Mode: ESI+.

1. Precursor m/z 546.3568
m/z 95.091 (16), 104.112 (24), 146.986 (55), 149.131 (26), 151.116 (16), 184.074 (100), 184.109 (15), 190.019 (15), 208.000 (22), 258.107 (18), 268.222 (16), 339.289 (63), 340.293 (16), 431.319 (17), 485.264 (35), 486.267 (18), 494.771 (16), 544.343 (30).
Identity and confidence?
Ion formula C28H53NO7P+; adduct and structure open. This scan alone may not settle the call. Retention time: 413 s.

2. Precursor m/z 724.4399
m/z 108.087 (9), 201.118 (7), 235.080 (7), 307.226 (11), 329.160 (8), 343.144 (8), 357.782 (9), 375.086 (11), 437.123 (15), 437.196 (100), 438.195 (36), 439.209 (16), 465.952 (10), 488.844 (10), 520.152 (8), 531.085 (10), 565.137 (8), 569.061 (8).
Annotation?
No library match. Candidate ion formulas, none certain: C35H67NO12P+ (50% of fragment height). Retention time: 373 s.

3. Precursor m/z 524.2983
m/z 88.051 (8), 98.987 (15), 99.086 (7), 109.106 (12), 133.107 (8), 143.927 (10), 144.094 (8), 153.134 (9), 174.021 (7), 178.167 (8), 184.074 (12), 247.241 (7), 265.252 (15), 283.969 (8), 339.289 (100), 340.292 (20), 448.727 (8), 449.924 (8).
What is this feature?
C24H47NO9P+; most likely C24H46NO9P as [M+H]+. No structure assigned. Likely class: Glycerophospholipids. Retention time: 406 s.
Peak assignments: 184.074 C5H15NO4P+; 247.241 C18H31+; 265.252 C18H33O+; 339.289 C21H39O3+

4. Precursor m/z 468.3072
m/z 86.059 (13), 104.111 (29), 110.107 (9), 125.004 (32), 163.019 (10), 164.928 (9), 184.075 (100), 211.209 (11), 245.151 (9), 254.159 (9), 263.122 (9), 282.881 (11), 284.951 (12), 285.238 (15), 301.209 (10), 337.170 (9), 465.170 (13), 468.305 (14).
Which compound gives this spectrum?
Ion formula C22H47NO7P+; adduct and structure open. Retention time: 375 s.

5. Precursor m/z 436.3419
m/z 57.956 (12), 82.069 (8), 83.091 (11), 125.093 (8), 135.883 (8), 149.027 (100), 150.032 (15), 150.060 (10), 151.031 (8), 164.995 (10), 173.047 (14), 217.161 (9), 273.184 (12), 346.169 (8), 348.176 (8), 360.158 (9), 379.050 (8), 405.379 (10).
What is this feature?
Ion formula C26H46NO4+; adduct and structure open. Retention time: 597 s.

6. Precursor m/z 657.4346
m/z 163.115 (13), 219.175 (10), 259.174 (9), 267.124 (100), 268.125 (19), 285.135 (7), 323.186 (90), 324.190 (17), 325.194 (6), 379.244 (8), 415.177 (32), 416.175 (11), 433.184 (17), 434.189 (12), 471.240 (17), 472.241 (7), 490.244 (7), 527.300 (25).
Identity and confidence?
[M+H]+ of C39H60O8; best candidate, uncertain: CC(C)(C)c1cc(CCC(=O)OCC(CO)(CO)COC(=O)CCc2cc(C(C)(C)C)c(O)c(C(C)(C)C)c2)cc(C(C)(C)C)c1O. Likely class: Benzene and substituted derivatives. Retention time: 518 s.
Candidates for C39H60O8 [M+H]+, with the chance of each: CC(C)(C)c1cc(CCC(=O)OCC(CO)(CO)COC(=O)CCc2cc(C(C)(C)C)c(O)c(C(C)(C)C)c2)cc(C(C)(C)C)c1O (0.63); CC(C)(C)c1cc(CCC(=O)OCC(C)(COC(=O)CCc2cc(C(C)(C)C)c(O)c(C(C)(C)C)c2)C(O)O)cc(C(C)(C)C)c1O (0.07); none of these (0.30)
Peak assignments: 219.175 C15H23O+; 267.124 C14H19O5+; 323.186 C18H27O5+; 415.177 C23H27O7+; 433.184 C23H29O8+; 471.240 C27H35O7+; 527.300 C31H43O7+

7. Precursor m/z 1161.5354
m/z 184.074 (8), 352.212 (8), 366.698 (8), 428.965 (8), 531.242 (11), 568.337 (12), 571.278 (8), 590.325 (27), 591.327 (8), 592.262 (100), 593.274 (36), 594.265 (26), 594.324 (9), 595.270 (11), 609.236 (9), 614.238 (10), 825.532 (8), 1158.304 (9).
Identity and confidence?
Ion formula C56H88N2NaO18P2+; adduct and structure open. Another ion of the same compound would help confirm this. Much of the strong signal is not assigned to this ion. Retention time: 394 s.

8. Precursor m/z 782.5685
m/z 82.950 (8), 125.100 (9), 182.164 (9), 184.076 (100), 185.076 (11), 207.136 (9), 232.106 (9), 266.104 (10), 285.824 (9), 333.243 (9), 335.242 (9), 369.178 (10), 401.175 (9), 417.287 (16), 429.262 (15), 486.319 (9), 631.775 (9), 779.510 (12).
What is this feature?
Likely the lipid PC 36:4 (C44H80NO8P, [M+H]+). Retention time: 543 s.
Peak assignments: 184.076 C12H10NO+; 266.104 C13H16NO5+; 333.243 C21H33O3+; 486.319 C22H49NO8P+

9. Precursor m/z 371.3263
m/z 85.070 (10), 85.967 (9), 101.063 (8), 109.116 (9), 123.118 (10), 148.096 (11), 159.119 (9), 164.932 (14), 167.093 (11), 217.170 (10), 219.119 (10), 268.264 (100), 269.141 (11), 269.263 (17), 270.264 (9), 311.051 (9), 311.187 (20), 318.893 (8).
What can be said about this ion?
Best ion formula, uncertain: C21H43N2O3+. Retention time: 368 s.
Peak assignments: 123.118 C9H15+; 268.264 C17H34NO+

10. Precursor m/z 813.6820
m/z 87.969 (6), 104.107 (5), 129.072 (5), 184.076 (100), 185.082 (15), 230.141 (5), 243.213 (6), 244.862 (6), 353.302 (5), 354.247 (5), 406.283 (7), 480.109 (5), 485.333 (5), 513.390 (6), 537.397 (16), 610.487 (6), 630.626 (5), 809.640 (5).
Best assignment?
Likely the lipid SM 42:2;O2 (C47H93N2O6P, [M+H]+). Retention time: 562 s.
Peak assignments: 104.107 C5H14NO+; 184.076 C12H10NO+

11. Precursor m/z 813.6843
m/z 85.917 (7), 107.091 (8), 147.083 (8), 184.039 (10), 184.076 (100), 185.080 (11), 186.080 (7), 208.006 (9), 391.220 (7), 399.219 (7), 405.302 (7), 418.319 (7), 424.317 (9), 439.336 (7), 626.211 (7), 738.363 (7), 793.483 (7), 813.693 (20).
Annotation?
Likely the lipid SM 42:2;O2 (C47H93N2O6P, [M+H]+). Retention time: 533 s.
Peak assignments: 184.039 C11H6NO2+; 184.076 C12H10NO+; 424.317 C21H47NO5P+; 813.693 C47H94N2O6P+ (precursor)

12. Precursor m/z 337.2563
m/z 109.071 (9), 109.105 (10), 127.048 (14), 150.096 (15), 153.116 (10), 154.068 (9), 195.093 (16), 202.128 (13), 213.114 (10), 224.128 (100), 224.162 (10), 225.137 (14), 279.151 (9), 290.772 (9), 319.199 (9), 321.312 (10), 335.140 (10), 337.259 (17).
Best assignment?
Best ion formula, uncertain: C20H34NO3+. What was isolated is the M+1 isotope of that ion. Retention time: 513 s.

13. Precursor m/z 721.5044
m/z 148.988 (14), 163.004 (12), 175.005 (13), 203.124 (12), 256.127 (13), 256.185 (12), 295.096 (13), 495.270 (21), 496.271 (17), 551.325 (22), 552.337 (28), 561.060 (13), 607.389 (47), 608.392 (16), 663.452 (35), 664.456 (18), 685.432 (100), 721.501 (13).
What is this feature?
Best ion formula, uncertain: C44H70N2O4P+. Another ion of the same compound would help confirm this. Retention time: 630 s.

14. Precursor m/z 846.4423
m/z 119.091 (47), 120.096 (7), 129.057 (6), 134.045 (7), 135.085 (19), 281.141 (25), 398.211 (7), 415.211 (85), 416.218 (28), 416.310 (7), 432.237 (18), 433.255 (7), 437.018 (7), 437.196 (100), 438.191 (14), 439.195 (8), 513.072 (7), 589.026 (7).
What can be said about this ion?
Best ion formula, uncertain: C48H64NO12+. Another ion of the same compound would help confirm this. Retention time: 373 s.
Peak assignments: 134.045 C4H8NO4+; 281.141 C18H19NO2+•; 398.211 C27H28NO2+; 415.211 C24H31O6+; 432.237 C24H34NO6+; 437.196 C26H29O6+; 438.191 C25H28NO6+; 439.195 C22H31O9+

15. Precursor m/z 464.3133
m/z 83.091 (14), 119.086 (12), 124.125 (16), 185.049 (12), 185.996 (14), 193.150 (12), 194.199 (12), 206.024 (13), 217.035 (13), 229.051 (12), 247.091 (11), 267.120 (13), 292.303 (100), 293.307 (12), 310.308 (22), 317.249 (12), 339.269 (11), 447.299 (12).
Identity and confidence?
Best ion formula, uncertain: C23H47NO6P+. Retention time: 427 s.

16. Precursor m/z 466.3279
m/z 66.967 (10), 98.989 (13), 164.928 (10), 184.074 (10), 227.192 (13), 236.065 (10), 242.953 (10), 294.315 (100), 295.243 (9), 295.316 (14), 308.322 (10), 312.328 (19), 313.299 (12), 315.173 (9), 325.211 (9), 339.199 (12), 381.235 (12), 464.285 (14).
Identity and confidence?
Best ion formula, uncertain: C23H49NO6P+. Retention time: 460 s.
Peak assignments: 184.074 C5H15NO4P+; 294.315 C20H40N+; 312.328 C20H42NO+

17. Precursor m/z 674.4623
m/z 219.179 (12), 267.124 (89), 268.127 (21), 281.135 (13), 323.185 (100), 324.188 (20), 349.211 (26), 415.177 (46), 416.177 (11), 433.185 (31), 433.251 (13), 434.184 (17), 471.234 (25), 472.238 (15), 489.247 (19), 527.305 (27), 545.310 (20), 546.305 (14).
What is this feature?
Ion formula C39H64NO8+; adduct and structure open. This scan alone may not settle the call. Retention time: 518 s.
Peak assignments: 267.124 C14H19O5+; 323.185 C18H27O5+; 433.185 C23H29O8+; 489.247 C27H37O8+; 545.310 C31H45O8+; 546.305 C30H44NO8+

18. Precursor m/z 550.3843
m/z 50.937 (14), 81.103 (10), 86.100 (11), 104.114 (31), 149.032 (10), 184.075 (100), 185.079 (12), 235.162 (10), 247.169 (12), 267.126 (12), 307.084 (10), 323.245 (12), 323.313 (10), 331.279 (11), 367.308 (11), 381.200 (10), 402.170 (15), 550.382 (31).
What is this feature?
C28H57NO7P+; most likely C28H56NO7P as [M+H]+. No structure assigned. Retention time: 458 s.

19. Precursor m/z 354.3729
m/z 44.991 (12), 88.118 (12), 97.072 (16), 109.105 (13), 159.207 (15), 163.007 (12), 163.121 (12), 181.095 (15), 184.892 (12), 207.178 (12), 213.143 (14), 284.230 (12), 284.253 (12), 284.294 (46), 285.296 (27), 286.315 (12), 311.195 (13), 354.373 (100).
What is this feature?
Best ion formula, uncertain: C23H48NO+. Much of the strong signal is not assigned to this ion. Retention time: 623 s.

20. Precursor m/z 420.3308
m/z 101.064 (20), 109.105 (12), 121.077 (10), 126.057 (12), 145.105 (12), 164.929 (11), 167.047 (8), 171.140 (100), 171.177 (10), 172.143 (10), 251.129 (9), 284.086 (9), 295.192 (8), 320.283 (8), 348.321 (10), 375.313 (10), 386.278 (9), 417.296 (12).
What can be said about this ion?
Best ion formula, uncertain: C22H46NO6+. This scan alone may not settle the call. Much of the strong signal is not assigned to this ion. Retention time: 524 s.

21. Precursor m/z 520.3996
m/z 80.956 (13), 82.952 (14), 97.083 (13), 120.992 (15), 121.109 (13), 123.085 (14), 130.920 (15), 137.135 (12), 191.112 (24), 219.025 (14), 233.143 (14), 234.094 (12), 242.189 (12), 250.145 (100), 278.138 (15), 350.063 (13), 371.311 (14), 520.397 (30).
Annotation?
Best ion formula, uncertain: C31H54NO5+. This scan alone may not settle the call. Retention time: 623 s.

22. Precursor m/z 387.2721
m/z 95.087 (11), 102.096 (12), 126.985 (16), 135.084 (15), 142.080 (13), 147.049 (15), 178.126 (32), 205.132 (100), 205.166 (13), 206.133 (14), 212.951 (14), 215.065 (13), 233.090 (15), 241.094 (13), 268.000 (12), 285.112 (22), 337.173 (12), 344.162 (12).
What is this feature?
Ion formula C20H36N4NaO2+; adduct and structure open. This scan alone may not settle the call. Much of the strong signal is not assigned to this ion. Retention time: 247 s.

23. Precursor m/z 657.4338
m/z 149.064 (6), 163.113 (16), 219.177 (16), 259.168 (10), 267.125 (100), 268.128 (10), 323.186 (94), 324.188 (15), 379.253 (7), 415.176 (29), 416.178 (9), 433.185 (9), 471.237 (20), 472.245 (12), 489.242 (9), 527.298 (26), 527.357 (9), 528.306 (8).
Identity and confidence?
Ion formula C39H61O8+; adduct and structure open. Likely class: Benzene and substituted derivatives. Retention time: 519 s.
Peak assignments: 323.186 C18H27O5+; 415.176 C23H27O7+; 433.185 C23H29O8+; 471.237 C27H35O7+; 472.245 C27H36O7+•; 527.298 C31H43O7+; 527.357 C29H51O8+

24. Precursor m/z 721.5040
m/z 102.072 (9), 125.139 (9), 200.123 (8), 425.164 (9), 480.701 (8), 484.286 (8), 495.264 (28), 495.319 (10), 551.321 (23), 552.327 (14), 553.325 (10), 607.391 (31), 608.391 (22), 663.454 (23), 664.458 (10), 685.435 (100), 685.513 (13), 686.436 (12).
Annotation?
Best ion formula, uncertain: C44H70N2O4P+. Another ion of the same compound would help confirm this. Retention time: 631 s.

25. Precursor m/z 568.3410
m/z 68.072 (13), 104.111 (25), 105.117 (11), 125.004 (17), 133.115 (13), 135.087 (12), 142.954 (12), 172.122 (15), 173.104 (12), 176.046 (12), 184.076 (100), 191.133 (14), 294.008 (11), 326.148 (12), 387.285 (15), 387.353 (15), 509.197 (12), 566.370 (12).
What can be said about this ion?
A weak lead: LPC 22:6, C30H50NO7P, [M+H]+. Retention time: 407 s.

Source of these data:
Source: Mus musculus
Acquired on: maXis
Health: healthy
Genotype: specific pathogen free
Sex: female
Extract: methanol-water (1:1)
Method: extraction methanol-water (1:1); C18 positive ESI
Dataset: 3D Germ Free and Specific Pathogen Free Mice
